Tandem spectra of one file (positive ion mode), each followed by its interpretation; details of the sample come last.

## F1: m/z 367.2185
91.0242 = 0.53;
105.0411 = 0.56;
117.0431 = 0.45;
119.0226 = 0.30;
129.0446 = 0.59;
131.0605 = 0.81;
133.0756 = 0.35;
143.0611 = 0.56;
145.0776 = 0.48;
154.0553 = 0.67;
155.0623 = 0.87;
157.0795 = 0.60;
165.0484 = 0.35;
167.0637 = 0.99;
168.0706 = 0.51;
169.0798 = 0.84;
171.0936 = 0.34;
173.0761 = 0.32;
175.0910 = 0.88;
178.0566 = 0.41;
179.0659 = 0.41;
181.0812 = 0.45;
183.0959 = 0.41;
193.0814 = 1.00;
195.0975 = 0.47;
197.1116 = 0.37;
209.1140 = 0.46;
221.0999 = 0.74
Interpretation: Fragments with one fitting formula: 133.0756 C8H9N2+, 131.0605 C8H7N2+, 129.0446 C8H5N2+. Eluted at 257 s.

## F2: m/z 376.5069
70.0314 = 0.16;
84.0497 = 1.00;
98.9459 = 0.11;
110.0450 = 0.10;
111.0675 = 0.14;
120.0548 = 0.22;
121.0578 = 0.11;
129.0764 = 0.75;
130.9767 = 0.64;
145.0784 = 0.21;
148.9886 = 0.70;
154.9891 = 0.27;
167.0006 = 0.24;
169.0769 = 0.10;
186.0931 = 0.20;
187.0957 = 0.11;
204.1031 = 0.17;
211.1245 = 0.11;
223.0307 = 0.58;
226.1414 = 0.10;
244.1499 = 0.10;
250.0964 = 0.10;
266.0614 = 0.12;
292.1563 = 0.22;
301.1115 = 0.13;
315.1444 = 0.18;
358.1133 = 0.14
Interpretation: Reads as inorganic or metal-containing ion. This scan alone may not settle the call. Eluted at 261 s.

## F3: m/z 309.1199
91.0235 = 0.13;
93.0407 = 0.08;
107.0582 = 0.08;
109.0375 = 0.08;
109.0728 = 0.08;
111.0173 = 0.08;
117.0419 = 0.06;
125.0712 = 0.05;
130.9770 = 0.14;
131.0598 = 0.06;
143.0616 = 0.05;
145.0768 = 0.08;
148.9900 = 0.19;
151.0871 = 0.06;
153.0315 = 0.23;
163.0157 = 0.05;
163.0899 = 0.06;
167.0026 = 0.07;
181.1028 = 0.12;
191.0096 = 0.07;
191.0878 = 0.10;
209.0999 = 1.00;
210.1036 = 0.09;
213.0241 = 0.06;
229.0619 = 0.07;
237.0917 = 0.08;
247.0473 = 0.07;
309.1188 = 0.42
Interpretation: Fragments with one fitting formula: 151.0871 C8H11N2O+, 125.0712 C6H9N2O+. Eluted at 260 s.

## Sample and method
Sample origin: Staphylococcus sp.
MS platform: impact HD
Preparation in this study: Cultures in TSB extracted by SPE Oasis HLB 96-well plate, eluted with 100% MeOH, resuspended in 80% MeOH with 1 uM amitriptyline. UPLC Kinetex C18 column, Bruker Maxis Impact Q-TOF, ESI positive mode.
Medium: TSB
Extract: SPE HLB, 100% MeOH elution
Material: culture extract of skin isolate
Setting: human skin isolate
Study: Human Skin Microbiome Isolates
